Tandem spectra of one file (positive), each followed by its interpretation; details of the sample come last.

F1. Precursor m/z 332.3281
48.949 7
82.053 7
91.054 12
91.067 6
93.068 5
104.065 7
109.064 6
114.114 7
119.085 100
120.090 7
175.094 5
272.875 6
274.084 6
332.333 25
By mass alone: 119.085 C9H11+, 91.054 C7H7+. tR 314 s.

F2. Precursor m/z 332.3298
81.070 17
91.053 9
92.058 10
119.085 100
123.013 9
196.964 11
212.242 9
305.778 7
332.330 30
Tentative composition C23H42N+. A better scan would help confirm this. tR 312 s.
Peak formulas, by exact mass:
  81.070 C6H9+
  119.085 C9H11+
  332.330 C23H42N+ precursor

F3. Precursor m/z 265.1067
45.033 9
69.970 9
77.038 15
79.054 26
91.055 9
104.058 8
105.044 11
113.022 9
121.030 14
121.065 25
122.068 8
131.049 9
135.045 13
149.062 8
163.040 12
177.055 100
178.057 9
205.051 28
By mass alone: 121.065 C8H9O+, 113.022 C5H5O3+, 105.044 C6H5N2+, 79.054 C6H7+, 77.038 C6H5+. tR 198 s.

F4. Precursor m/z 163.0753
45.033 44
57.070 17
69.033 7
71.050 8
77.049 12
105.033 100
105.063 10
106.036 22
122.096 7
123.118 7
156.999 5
Likely formula C10H10O2 ([M+H]+, ion C10H11O2+). tR 349 s.
Ranked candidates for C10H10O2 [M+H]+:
  Benzoylacetone, CC(=O)CC(=O)c1ccccc1 (19%)
  Allyl benzoate, C=CCOC(=O)c1ccccc1 (14%)
  cyclopropyl benzoate, O=C(OC1CC1)c1ccccc1 (4%)
  other (63%)
Peak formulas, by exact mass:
  45.033 C2H5O+
  69.033 C4H5O+ loss of C6H6O
  105.033 C7H5O+ loss of C3H6O

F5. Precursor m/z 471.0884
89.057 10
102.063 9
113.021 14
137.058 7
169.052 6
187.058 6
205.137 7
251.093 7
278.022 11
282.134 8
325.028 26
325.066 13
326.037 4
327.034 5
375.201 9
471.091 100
Tentative composition C21H20NaO11+. A better scan would help confirm this. tR 166 s.

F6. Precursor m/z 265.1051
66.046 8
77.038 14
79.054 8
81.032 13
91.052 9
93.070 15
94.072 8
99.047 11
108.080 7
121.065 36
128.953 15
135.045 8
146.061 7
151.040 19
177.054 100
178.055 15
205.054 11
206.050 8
Tentative composition C14H17O5+. A better scan would help confirm this. tR 199 s.
Peak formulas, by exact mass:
  77.038 C6H5+
  79.054 C6H7+
  93.070 C7H9+
  121.065 C8H9O+
  151.040 C8H7O3+
  177.054 C10H9O3+ loss of C4H8O2

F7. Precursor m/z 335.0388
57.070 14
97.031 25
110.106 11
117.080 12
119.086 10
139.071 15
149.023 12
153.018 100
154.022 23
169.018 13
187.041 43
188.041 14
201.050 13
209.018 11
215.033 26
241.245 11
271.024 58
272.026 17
Composition C15H11O9+; not identified further. tR 150 s.

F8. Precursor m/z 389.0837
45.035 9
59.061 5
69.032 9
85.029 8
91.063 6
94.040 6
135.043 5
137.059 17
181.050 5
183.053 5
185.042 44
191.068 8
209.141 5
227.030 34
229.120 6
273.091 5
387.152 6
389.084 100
Likely formula C17H18O9 ([M+Na]+, ion C17H18NaO9+). tR 154 s.
Peak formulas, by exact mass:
  85.029 C4H5O2+
  137.059 C8H9O2+
  185.042 C6H10NaO5+
  191.068 C9H12NaO3+
  227.030 C11H8NaO4+
  389.084 C17H18NaO9+ precursor

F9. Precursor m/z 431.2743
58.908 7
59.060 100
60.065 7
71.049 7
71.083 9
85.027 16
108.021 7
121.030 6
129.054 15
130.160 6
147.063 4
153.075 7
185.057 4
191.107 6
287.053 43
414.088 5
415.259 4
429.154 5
By mass alone: 71.049 C4H7O+, 59.060 C2H7N2+. tR 155 s.

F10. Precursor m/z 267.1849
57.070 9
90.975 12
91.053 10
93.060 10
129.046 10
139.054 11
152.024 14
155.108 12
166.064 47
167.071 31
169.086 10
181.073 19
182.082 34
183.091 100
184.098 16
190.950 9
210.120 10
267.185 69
Composition C18H23N2+; not identified further. A better scan would help confirm this. tR 319 s.

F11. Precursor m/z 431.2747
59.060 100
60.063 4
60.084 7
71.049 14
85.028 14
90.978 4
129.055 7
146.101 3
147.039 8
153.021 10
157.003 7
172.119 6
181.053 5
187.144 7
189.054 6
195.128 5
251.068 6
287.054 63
By mass alone: 129.055 C6H9O3+, 85.028 C4H5O2+, 59.060 C2H7N2+. tR 156 s.

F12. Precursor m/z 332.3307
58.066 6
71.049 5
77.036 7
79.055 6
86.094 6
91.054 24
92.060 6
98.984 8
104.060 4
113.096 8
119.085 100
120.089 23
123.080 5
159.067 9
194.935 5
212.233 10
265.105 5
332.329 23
Tentative composition C23H42N+. A better scan would help confirm this. tR 314 s.
Peak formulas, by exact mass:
  58.066 C3H8N+
  79.055 C6H7+
  91.054 C7H7+
  119.085 C9H11+
  332.329 C23H42N+ precursor

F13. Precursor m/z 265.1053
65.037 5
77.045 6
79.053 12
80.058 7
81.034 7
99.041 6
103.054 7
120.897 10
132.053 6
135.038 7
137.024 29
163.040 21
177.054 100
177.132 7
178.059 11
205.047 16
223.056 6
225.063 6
Tentative composition C14H17O5+. A better scan would help confirm this. tR 184 s.
Peak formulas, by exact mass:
  65.037 C5H5+
  81.034 C5H5O+
  103.054 C8H7+
  137.024 C7H5O3+
  177.054 C10H9O3+ loss of C4H8O2

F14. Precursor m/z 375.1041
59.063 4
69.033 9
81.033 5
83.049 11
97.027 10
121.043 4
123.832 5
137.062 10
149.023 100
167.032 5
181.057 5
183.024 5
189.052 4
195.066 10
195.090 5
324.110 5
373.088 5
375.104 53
Tentative composition C17H20NaO8+. A better scan would help confirm this. tR 153 s.
Peak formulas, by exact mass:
  69.033 C4H5O+
  81.033 C5H5O+
  83.049 C5H7O+
  97.027 C5H5O2+
  149.023 C8H5O3+
  189.052 C9H10NaO3+
  375.104 C17H20NaO8+ precursor

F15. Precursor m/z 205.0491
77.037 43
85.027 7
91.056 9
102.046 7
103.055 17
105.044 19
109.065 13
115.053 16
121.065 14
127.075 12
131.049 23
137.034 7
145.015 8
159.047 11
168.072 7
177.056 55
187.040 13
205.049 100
Composition C11H9O4+; not identified further. Possibly formed in the source. tR 154 s.

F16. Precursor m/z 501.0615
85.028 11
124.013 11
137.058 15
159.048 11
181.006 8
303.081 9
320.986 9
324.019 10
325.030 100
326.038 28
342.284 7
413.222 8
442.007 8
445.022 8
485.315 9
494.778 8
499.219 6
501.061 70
Likely formula C21H18O13 ([M+Na]+, ion C21H18NaO13+). tR 155 s.
Ranked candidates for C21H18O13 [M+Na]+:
  Quercetin-3-O-glucuronide, O=C(O)C1OC(Oc2c(-c3ccc(O)c(O)c3)oc3cc(O)cc(O)c3c2=O)C(O)C(O)C1O (6%)
  O=C(O)C1OC(Oc2c(O)cc(O)c3c(=O)c(O)c(-c4ccc(O)cc4)oc23)C(O)C(O)C1O (4%)
  O=C(O)C1OC(Oc2cc(O)cc3oc(-c4ccc(O)c(O)c4)c(O)c(=O)c23)C(O)C(O)C1O (3%)
  other (87%)
Peak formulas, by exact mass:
  85.028 C4H5O2+
  325.030 C15H10NaO7+
  326.038 C15H11NaO7+•
  501.061 C21H18NaO13+ precursor

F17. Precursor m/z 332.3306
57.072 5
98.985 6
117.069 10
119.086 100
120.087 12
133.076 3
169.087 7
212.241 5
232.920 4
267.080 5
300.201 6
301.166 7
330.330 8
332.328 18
Tentatively dodecyl-[(4-ethylphenyl)methyl]-dimethylazanium, CCCCCCCCCCCC[N+](C)(C)Cc1ccc(CC)cc1 or a related isomer (C23H42N, [M]+). A better scan would help confirm this. tR 315 s.
Ranked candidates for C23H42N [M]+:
  dodecyl-[(4-ethylphenyl)methyl]-dimethylazanium, CCCCCCCCCCCC[N+](C)(C)Cc1ccc(CC)cc1 (67%)
  other (33%)
Peak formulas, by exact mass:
  117.069 C9H9+
  119.086 C9H11+
  332.328 C23H42N+ precursor

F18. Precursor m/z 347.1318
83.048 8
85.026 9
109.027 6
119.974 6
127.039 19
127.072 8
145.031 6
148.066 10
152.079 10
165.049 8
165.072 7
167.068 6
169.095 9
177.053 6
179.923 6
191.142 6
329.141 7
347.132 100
Losses from the precursor: C6H12O6 to 167.068. By mass alone: 127.039 C6H7O3+. tR 151 s.

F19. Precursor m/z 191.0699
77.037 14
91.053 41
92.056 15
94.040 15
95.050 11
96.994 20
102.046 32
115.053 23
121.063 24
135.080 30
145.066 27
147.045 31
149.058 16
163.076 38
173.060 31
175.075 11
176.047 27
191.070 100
Composition C11H11O3+; not identified further. tR 158 s.

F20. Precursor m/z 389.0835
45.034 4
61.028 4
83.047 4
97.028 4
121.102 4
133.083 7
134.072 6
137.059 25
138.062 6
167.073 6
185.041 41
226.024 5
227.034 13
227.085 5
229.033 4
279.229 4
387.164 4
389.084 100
Tentative composition C17H18NaO9+. tR 154 s.
Ranked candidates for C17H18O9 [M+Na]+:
  Psoralenoside, O=C(O)C=Cc1cc2ccoc2cc1OC1OC(CO)C(O)C(O)C1O (7%)
  O=C(O)c1cc(OC2OC(CO)C(O)C(O)C2O)c2ccccc2c1O (6%)
  other (87%)
Peak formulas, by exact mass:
  45.034 C2H5O+
  61.028 C2H5O2+
  83.047 C3H8NaO+
  97.028 C5H5O2+
  134.072 C9H10O+•
  137.059 C8H9O2+
  185.041 C6H10NaO5+
  226.024 C11H7NaO4+•
  227.034 C13H7O4+
  229.033 C9H9O7+
  389.084 C17H18NaO9+ precursor

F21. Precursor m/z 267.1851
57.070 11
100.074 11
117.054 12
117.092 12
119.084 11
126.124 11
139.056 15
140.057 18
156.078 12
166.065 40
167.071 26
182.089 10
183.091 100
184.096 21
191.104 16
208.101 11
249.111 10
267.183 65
By mass alone: 57.070 C4H9+. tR 319 s.

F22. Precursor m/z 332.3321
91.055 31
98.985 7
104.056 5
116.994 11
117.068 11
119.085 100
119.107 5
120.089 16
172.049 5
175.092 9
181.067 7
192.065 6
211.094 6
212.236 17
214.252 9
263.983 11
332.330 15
Tentatively dodecyl-[(4-ethylphenyl)methyl]-dimethylazanium, CCCCCCCCCCCC[N+](C)(C)Cc1ccc(CC)cc1 or a related isomer (C23H42N, [M]+). Class: Benzene and substituted derivatives. A better scan would help confirm this. tR 313 s.
Ranked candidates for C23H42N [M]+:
  dodecyl-[(4-ethylphenyl)methyl]-dimethylazanium, CCCCCCCCCCCC[N+](C)(C)Cc1ccc(CC)cc1 (62%)
  other (38%)
Peak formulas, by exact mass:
  91.055 C7H7+
  119.085 C9H11+
  212.236 C14H30N+
  214.252 C14H32N+
  332.330 C23H42N+ precursor

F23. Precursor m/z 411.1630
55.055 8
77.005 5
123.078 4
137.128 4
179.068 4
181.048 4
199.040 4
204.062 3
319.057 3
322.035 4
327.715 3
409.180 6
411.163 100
Tentative composition C20H27O9+. Another ion of the same compound would help confirm this. tR 157 s.

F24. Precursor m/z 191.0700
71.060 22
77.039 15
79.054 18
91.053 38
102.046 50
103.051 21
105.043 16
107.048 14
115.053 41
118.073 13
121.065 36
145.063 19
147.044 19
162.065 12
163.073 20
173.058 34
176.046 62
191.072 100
By mass alone: 121.065 C8H9O+, 79.054 C6H7+, 77.039 C6H5+, 71.060 C3H7N2+. tR 157 s.

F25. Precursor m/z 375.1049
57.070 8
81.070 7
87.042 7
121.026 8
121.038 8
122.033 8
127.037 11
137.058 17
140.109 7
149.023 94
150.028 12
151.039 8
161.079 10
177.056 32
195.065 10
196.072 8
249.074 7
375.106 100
Tentative composition C17H20NaO8+. A better scan would help confirm this. tR 154 s.
Peak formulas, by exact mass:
  57.070 C4H9+
  81.070 C6H9+
  121.026 C5H6NaO2+
  127.037 C4H8NaO3+
  149.023 C8H5O3+
  151.039 C8H7O3+
  195.065 C10H11O4+
  249.074 C11H14NaO5+
  375.106 C17H20NaO8+ precursor

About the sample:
Organism or sample type: Nepenthes x ventrata
Mass spectrometer: Bruker Daltonics maXis series
Study design: Leaf blades and pitcher tissue of the carnivorous hybrid Nepenthes x ventrata were compared by untargeted LC-MS metabolomics. Pitchers were either fed Drosophila melanogaster for 72 h or left unfed, and polar and non-polar extracts were analysed.
Time: 72 h
Extract: non-polar (MTBE)
Material: leaf blade
Method: diluted 1:10 injection, positive mode
Treatment: fed Drosophila melanogaster
Study: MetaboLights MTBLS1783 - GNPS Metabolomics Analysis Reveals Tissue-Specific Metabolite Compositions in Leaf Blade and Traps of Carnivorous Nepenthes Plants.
